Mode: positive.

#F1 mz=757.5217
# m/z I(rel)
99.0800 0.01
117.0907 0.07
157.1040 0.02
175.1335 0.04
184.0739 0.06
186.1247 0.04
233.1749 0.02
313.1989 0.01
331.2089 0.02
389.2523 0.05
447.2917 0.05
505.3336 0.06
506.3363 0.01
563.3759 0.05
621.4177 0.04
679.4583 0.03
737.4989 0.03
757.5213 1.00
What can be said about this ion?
Ion formula probably C42H75N2NaO6P+. Another ion of the same compound would help confirm this. (p = 0.81). Observed at 565 s.
Peak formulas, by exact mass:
- 99.0800 C6H11O+
- 117.0907 C6H13O2+
- 175.1335 C9H19O3+
- 186.1247 C11H17NNa+
- 757.5213 precursor

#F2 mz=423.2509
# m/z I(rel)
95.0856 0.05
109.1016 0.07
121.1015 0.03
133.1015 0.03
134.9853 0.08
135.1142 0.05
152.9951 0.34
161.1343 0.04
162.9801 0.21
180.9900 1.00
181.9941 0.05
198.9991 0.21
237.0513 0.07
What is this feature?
Tentatively dibutyl 2-dibutoxyphosphorylbutanedioate, CCCCOC(=O)CC(C(=O)OCCCC)P(=O)(OCCCC)OCCCC (C20H39O7P, [M+H]+). Class: Organic phosphonic acids and derivatives. (p = 0.62). Observed at 604 s.
Peak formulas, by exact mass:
- 95.0856 C7H11+
- 109.1016 C8H13+
- 134.9853 C3H4O4P+
- 152.9951 C3H6O5P+
- 162.9801 C4H4O5P+
- 180.9900 C4H6O6P+
- 198.9991 C4H8O7P+
- 237.0513 C8H14O6P+
Chance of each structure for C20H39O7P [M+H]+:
- dibutyl 2-dibutoxyphosphorylbutanedioate, CCCCOC(=O)CC(C(=O)OCCCC)P(=O)(OCCCC)OCCCC 0.62
- other 0.38

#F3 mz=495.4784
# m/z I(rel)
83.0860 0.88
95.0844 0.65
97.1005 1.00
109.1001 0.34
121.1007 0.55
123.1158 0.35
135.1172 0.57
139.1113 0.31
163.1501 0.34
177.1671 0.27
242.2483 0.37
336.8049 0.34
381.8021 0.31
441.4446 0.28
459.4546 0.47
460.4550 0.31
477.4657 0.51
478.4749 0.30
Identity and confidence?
Tentatively the lipid FA 32:1;O (C32H62O3, [M+H]+). (p = 0.57). Observed at 642 s.
Peak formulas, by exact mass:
- 83.0860 C6H11+
- 95.0844 C7H11+
- 97.1005 C7H13+
- 109.1001 C8H13+
- 121.1007 C9H13+
- 123.1158 C9H15+
- 135.1172 C10H15+
- 139.1113 C9H15O+
- 163.1501 C12H19+
- 441.4446 C32H57+
- 459.4546 C32H59O+
- 477.4657 C32H61O2+

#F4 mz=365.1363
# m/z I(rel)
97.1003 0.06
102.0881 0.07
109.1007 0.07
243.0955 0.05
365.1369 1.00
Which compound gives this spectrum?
Ion formula probably C20H22NaO5+. A better scan would help confirm this. Observed at 624 s.

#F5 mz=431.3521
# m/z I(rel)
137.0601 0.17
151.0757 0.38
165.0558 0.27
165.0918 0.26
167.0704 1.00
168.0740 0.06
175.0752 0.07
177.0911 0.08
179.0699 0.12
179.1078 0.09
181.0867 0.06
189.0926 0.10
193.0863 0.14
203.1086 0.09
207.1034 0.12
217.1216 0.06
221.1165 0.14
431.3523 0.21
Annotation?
Likely formula C28H46O3 ([M+H]+, ion C28H47O3+). (p = 0.72). Observed at 608 s.
Peak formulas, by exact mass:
- 137.0601 C8H9O2+
- 151.0757 C9H11O2+
- 165.0558 C9H9O3+
- 165.0918 C10H13O2+
- 167.0704 C9H11O3+
- 175.0752 C11H11O2+
- 177.0911 C11H13O2+
- 179.0699 C10H11O3+
- 179.1078 C11H15O2+
- 181.0867 C10H13O3+
- 189.0926 C12H13O2+
- 193.0863 C11H13O3+
- 203.1086 C13H15O2+
- 207.1034 C12H15O3+
- 217.1216 C14H17O2+
- 221.1165 C13H17O3+
- 431.3523 precursor
Chance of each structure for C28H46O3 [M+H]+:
- CC1=C(C)C2=C(CCC(C)(CCCC(C)CCCC(C)CCCC(C)C)O2)C(=O)C1=O 0.11
- CC(=CCC1=C(O)C(C)=C(C)C(=O)C1=O)CCCC(C)CCCC(C)CCCC(C)C 0.06
- Cc1c(O)cc2c(c1C)OC(C)(CCCC(C)CCCC(C)CCCC(C)C)CC2=O 0.05
- Cc1c(O)cc2c(c1C=O)OC(C)(CCCC(C)CCCC(C)CCCC(C)C)CC2 0.03
- other 0.75

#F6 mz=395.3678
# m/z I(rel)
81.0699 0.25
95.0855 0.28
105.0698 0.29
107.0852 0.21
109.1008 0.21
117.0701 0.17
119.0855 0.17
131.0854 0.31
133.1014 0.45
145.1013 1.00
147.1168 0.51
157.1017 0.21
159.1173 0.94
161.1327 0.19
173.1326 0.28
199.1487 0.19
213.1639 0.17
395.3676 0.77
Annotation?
Ion formula probably C29H47+. Class: Steroids and steroid derivatives. (p = 0.88). Observed at 554 s.
Peak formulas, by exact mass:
- 81.0699 C6H9+
- 95.0855 C7H11+
- 105.0698 C8H9+
- 107.0852 C8H11+
- 109.1008 C8H13+
- 117.0701 C9H9+
- 119.0855 C9H11+
- 131.0854 C10H11+
- 133.1014 C10H13+
- 145.1013 C11H13+
- 147.1168 C11H15+
- 157.1017 C12H13+
- 159.1173 C12H15+
- 161.1327 C12H17+
- 173.1326 C13H17+
- 199.1487 C15H19+
- 213.1639 C16H21+
- 395.3676 precursor
Chance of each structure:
- Ikshusterol, CCC(CCC(C)C1CCC2C3C(O)C=C4CC(O)CCC4(C)C3CCC12C)C(C)C as [M+H-2H2O]+ 0.19
- Stigmast-4-ene-3,6-diol, CCC(CCC(C)C1CCC2C3CC(O)C4=CC(O)CCC4(C)C3CCC12C)C(C)C as [M+H-2H2O]+ 0.04
- CCC(CCC(C)C1CCC2C3C=CC4=CC=CCC4(C)C3CCC12C)C(C)C as [M+H]+ 0.04
- other 0.73

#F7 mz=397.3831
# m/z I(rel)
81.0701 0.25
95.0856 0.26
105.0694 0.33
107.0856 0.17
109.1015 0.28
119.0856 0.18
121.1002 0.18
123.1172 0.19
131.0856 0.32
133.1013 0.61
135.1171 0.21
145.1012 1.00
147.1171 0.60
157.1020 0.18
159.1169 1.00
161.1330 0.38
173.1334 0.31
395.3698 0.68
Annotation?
Ion formula probably C29H49+. A better scan would help confirm this. (p = 0.67). Observed at 553 s.
Peak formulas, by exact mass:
- 81.0701 C6H9+
- 95.0856 C7H11+
- 105.0694 C8H9+
- 107.0856 C8H11+
- 109.1015 C8H13+
- 119.0856 C9H11+
- 121.1002 C9H13+
- 123.1172 C9H15+
- 131.0856 C10H11+
- 133.1013 C10H13+
- 135.1171 C10H15+
- 145.1012 C11H13+
- 147.1171 C11H15+
- 157.1020 C12H13+
- 159.1169 C12H15+
- 161.1330 C12H17+
- 173.1334 C13H17+

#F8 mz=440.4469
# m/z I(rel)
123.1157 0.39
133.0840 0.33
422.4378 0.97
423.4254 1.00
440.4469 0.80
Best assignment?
Ion formula C28H58NO2+; adduct and structure open. (p = 0.93). Observed at 637 s.
Peak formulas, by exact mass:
- 123.1157 C9H15+
- 422.4378 C28H56NO+
- 440.4469 precursor
Chance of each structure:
- tetracosyl 2-methylprop-2-enoate, C=C(C)C(=O)OCCCCCCCCCCCCCCCCCCCCCCCC as [M+NH4]+ 0.12
- 2,4,6,8-tetramethyltetracos-2-enoic acid, CCCCCCCCCCCCCCCCC(C)CC(C)CC(C)C=C(C)C(=O)O as [M+NH4]+ 0.05
- NAE 26:0, CCCCCCCCCCCCCCCCCCCCCCCCCC(=O)NCCO as [M+H]+ 0.05
- N-hexacosyl-2-hydroxyacetamide, CCCCCCCCCCCCCCCCCCCCCCCCCCNC(=O)CO as [M+H]+ 0.04
- N-docosyl-6-hydroxyhexanamide, CCCCCCCCCCCCCCCCCCCCCCNC(=O)CCCCCO as [M+H]+ 0.04
- other 0.70

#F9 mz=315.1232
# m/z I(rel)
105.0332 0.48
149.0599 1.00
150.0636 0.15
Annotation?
[M+H]+ of C18H18O5; probably Diethylene glycol dibenzoate, O=C(OCCOCCOC(=O)c1ccccc1)c1ccccc1 or a near isomer. (p = 0.89). Observed at 583 s.
Peak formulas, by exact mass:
- 105.0332 C7H5O+
- 149.0599 C9H9O2+
Chance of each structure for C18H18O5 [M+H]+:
- Diethylene glycol dibenzoate, O=C(OCCOCCOC(=O)c1ccccc1)c1ccccc1 0.42
- other 0.58

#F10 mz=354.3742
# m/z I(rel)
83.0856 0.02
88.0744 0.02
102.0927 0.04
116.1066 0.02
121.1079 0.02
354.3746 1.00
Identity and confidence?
Likely formula C23H47NO ([M+H]+, ion C23H48NO+). Class: Fatty Acyls. A better scan would help confirm this. (p = 0.85). Observed at 605 s.
Peak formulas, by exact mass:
- 83.0856 C6H11+
- 88.0744 C4H10NO+
- 102.0927 C5H12NO+
- 116.1066 C6H14NO+
- 354.3746 precursor

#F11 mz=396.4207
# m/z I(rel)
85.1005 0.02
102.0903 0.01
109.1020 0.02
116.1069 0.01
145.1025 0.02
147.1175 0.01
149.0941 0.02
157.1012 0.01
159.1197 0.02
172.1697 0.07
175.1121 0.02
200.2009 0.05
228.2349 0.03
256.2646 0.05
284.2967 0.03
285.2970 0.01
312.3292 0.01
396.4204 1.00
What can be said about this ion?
Likely formula C26H53NO ([M+H]+, ion C26H54NO+). (p = 0.72). Observed at 619 s.
Peak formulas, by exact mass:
- 85.1005 C6H13+
- 102.0903 C5H12NO+
- 109.1020 C8H13+
- 116.1069 C6H14NO+
- 172.1697 C10H22NO+
- 200.2009 C12H26NO+
- 228.2349 C14H30NO+
- 256.2646 C16H34NO+
- 284.2967 C18H38NO+
- 312.3292 C20H42NO+
- 396.4204 precursor
Chance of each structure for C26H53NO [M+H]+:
- N-hexadecyldecanamide, CCCCCCCCCCCCCCCCNC(=O)CCCCCCCCC 0.09
- N-tetradecyldodecanamide, CCCCCCCCCCCCCCNC(=O)CCCCCCCCCCC 0.07
- N-dodecyltetradecanamide, CCCCCCCCCCCCCC(=O)NCCCCCCCCCCCC 0.04
- N-decylhexadecanamide, CCCCCCCCCCCCCCCC(=O)NCCCCCCCCCC 0.04
- other 0.76

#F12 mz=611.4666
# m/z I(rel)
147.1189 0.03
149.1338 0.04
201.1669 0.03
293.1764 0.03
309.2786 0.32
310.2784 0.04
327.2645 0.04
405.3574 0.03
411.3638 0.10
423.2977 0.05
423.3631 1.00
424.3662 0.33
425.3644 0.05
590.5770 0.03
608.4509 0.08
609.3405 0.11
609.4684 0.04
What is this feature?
Likely formula C39H62O5 ([M+H]+, ion C39H63O5+). Class: Prenol lipids. (p = 0.84). Observed at 581 s.
Peak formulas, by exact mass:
- 309.2786 C20H37O2+
- 411.3638 C29H47O+
- 423.3631 C30H47O+
- 425.3644 C26H49O4+

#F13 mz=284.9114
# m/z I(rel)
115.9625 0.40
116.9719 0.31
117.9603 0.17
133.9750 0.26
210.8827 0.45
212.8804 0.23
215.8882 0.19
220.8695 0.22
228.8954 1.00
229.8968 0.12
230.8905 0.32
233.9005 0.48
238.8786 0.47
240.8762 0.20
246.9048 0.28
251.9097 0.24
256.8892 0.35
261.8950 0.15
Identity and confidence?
Likely inorganic or metal-containing ion. (p = 0.80). Observed at 655 s.

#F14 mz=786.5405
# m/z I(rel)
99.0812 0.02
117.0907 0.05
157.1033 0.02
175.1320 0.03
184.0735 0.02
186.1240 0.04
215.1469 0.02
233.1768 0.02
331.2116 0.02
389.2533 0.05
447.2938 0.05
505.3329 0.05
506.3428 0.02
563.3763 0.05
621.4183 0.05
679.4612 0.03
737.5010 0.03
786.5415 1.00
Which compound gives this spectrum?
Ion formula probably C44H78NNaO7P+. Another ion of the same compound would help confirm this. Observed at 577 s.

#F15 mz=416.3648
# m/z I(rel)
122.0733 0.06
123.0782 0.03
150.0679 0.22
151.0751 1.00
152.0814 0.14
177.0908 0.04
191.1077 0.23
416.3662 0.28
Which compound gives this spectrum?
Ranked ion formulas (unconfirmed): C26H46N3O+ (83% of fragment height). Observed at 622 s.

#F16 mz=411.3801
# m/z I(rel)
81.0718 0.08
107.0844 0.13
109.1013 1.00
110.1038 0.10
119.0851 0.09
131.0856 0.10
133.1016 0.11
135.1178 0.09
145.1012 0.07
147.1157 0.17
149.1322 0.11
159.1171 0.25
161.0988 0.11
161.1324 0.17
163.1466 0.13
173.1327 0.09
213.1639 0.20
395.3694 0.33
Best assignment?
Small ions: 135.1178 C10H15+, 133.1016 C10H13+. Observed at 557 s.

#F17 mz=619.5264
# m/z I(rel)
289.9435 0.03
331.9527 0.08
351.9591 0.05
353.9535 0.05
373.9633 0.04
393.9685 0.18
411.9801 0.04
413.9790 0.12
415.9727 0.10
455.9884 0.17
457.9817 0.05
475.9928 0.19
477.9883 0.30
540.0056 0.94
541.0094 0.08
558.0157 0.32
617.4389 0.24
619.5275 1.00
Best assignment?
Ion formula probably C39H71O5+. Some main peaks are unassigned, so the spectrum may be mixed. Observed at 571 s.

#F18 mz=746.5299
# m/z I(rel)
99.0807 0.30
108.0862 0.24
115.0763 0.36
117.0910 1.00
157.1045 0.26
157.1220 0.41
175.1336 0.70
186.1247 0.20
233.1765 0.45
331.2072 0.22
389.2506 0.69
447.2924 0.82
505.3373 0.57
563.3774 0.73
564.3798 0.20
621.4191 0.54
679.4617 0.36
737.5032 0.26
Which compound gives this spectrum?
Ranked ion formulas (unconfirmed): C40H77NO9P+ (88% of fragment height). Observed at 566 s.

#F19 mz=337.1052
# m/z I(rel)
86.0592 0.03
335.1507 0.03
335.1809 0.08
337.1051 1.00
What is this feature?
Ion formula probably C18H18NaO5+. A better scan would help confirm this. Observed at 579 s.

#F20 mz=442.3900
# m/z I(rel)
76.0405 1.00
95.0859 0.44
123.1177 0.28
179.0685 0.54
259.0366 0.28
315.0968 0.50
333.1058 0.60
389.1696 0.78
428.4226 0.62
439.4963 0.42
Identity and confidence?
Ion formula probably C26H52NO4+. A better scan would help confirm this. Some main peaks are unassigned, so the spectrum may be mixed. Observed at 573 s.

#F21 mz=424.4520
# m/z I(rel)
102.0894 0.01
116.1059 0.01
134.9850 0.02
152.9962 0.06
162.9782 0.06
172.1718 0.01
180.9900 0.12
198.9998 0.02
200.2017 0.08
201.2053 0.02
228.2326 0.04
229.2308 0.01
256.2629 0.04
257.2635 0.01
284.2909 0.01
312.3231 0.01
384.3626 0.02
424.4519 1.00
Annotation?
Ion formula C28H58NO+; adduct and structure open. A better scan would help confirm this. Observed at 652 s.

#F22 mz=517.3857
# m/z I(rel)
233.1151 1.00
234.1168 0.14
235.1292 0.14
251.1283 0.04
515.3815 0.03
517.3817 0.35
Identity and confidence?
Ion formula probably C30H54NaO5+. (p = 0.67). Observed at 584 s.
Peak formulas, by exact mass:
- 233.1151 C12H18NaO3+
- 235.1292 C12H20NaO3+
- 517.3817 precursor

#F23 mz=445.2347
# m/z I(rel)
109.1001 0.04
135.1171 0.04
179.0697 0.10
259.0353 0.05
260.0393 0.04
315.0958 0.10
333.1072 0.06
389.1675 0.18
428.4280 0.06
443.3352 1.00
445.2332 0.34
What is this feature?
Ion formula probably C20H39NaO7P+. Observed at 584 s.

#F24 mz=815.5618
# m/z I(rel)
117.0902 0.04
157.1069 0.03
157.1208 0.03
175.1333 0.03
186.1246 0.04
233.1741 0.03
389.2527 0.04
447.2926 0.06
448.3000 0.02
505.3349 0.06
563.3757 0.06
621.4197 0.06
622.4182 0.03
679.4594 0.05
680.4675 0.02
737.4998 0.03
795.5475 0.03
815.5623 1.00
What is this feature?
Ion formula probably C46H81NaO8P+. Another ion of the same compound would help confirm this. Observed at 591 s.

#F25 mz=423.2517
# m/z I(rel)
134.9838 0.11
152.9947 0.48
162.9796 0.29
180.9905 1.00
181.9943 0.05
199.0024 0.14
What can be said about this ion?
Tentatively dibutyl 2-dibutoxyphosphorylbutanedioate, CCCCOC(=O)CC(C(=O)OCCCC)P(=O)(OCCCC)OCCCC (C20H39O7P, [M+H]+). Class: Organic phosphonic acids and derivatives. (p = 0.64). Observed at 635 s.
Peak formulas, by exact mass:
- 134.9838 C3H4O4P+
- 152.9947 C3H6O5P+
- 162.9796 C4H4O5P+
- 180.9905 C4H6O6P+
Chance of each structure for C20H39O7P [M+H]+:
- dibutyl 2-dibutoxyphosphorylbutanedioate, CCCCOC(=O)CC(C(=O)OCCCC)P(=O)(OCCCC)OCCCC 0.64
- other 0.36

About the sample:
Source: Homo sapiens
Instrument: maXis
Preparation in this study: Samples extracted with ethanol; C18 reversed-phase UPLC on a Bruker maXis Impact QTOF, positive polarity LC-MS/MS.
Material: feces
Clinical group: healthy late preterm infant
Method: C18 RP-UPLC maXis Impact positive mode
Keywords: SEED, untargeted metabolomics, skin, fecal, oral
